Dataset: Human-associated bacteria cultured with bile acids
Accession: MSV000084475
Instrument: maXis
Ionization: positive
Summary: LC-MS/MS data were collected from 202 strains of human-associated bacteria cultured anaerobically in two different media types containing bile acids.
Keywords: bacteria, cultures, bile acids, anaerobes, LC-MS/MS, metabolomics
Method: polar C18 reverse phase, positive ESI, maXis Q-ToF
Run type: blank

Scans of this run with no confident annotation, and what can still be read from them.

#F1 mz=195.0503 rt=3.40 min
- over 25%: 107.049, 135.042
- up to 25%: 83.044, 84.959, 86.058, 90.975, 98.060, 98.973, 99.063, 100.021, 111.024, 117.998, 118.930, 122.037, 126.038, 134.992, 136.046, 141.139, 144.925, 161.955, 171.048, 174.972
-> No confident match or formula.

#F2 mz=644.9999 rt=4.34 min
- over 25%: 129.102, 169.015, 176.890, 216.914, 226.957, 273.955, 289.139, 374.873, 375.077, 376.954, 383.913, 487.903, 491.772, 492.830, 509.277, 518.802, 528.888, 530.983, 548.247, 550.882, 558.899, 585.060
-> Likely inorganic or metal-containing ion.

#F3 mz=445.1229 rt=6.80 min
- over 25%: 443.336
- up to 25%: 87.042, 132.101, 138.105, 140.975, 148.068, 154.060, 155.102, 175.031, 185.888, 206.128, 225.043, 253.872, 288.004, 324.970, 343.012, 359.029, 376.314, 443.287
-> Likely magnesium adduct ion: MgC18H21N4O8+. This scan alone may not settle the call.
